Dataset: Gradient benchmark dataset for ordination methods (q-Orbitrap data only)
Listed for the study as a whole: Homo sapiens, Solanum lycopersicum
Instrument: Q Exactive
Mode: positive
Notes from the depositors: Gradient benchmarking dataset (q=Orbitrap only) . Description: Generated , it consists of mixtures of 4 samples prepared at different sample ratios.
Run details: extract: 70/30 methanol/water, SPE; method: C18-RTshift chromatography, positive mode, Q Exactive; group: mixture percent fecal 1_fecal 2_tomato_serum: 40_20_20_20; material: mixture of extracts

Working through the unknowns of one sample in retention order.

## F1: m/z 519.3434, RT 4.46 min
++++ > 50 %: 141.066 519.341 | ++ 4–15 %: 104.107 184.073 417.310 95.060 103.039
Tentative formulas, best first: C29H47N2O6+ (score 0.31, explains 93%). By mass alone: 141.066 C6H9N2O2+, 104.107 C5H14NO+, 95.060 C5H7N2+.

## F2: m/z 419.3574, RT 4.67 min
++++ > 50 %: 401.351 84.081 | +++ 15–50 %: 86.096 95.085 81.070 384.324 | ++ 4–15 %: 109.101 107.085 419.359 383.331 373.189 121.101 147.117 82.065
By mass alone: 147.117 C11H15+, 109.101 C8H13+, 107.085 C8H11+, 95.085 C7H11+, 86.096 C5H12N+, 84.081 C5H10N+, 82.065 C5H8N+, 81.070 C6H9+. Possible markers: 86.096 (leucine or isoleucine immonium), 84.081 (lysine or pipecolate immonium).

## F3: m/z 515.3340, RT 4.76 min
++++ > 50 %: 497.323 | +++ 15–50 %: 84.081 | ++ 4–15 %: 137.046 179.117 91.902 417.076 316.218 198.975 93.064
Tentative formulas, best first: C27H43N6O4+ (score 0.35, explains 68%). Mass differences fit H2O to 497.323. By mass alone: 137.046 C5H5N4O+, 84.081 C5H10N+. Possible markers: 84.081 (lysine or pipecolate immonium).

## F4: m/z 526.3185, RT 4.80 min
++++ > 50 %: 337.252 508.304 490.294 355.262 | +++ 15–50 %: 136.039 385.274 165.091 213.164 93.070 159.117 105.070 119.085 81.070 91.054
Assigned ions: 508.304 C31H42NO5+, 337.252 C24H33O+. Ion formula probably C31H44NO6+.

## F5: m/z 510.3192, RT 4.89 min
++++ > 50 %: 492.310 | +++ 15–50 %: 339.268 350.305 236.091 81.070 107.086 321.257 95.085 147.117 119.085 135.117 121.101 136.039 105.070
Ion formula probably C31H44NO5+.

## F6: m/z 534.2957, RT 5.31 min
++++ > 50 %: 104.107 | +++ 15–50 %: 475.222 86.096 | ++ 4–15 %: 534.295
Probably LPC 16:0, C24H50NO7P, as [M+K]+.

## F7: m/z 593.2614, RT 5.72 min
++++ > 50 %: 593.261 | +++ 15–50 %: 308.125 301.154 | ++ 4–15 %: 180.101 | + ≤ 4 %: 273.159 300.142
Ion formula probably C34H38N2NaO6+.

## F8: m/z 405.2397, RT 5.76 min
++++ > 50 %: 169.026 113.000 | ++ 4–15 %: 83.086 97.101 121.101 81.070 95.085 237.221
Tentative formulas, best first: C20H38O6P+ (score 0.45, explains 95%). By mass alone: 97.101 C7H13+, 95.085 C7H11+, 83.086 C6H11+, 81.070 C6H9+.

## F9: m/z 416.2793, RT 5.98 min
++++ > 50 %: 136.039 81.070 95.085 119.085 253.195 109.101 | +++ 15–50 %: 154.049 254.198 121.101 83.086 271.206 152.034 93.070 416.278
Ion formula probably C25H38NO4+. This spectrum alone may not be enough to confirm it.
Possible structures for C25H37NO4 [M+H]+ (probability): CC1CC(C)C2C(C=CC(C3(C)OC3C)C2C(=O)C2=C(O)C(C(C)C)N(C)C2=O)C1, p=0.14; other, p=0.86

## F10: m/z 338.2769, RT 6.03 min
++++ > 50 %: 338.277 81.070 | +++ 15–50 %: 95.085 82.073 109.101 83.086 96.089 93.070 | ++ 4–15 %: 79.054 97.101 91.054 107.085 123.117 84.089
A weak lead: MG 18:2, C21H38O4, [M+H-H2O]+. What was isolated is the M+1 isotope of that ion.

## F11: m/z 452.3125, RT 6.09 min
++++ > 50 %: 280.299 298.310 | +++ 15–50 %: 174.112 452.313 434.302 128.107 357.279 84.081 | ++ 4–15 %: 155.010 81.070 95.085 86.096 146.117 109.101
A weak lead: LPE O-17:1, C22H46NO6P, [M+H]+.

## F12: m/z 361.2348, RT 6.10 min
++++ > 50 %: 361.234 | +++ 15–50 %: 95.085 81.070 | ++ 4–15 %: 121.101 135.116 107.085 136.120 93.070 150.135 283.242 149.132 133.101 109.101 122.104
Ion formula probably C20H34NaO4+.

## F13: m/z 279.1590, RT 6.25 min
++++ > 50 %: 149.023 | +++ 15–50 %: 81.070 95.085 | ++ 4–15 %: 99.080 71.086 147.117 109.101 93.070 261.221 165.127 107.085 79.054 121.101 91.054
C16H23O4+; most likely C16H22O4 as [M+H]+. No structure assigned. Class: Benzene and substituted derivatives.
Possible structures for C16H22O4 [M+H]+ (probability): Dibutyl phthalate, CCCCOC(=O)c1ccccc1C(=O)OCCCC, p=0.30; Diisobutyl phthalate, CC(C)COC(=O)c1ccccc1C(=O)OCC(C)C, p=0.06; other, p=0.64

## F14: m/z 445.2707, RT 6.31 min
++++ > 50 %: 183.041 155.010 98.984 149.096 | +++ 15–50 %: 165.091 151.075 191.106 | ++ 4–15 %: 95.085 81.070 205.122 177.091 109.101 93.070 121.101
Ion formula probably C23H42O6P+. Another ion of the same compound would help confirm this.

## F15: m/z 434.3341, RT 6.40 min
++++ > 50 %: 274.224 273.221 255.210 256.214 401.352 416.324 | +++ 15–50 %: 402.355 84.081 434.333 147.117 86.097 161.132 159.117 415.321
Mass differences fit H2O to 416.324. By mass alone: 161.132 C12H17+, 159.117 C12H15+, 147.117 C11H15+, 86.097 C5H12N+, 84.081 C5H10N+. Possible markers: 86.097 (leucine or isoleucine immonium), 84.081 (lysine or pipecolate immonium).
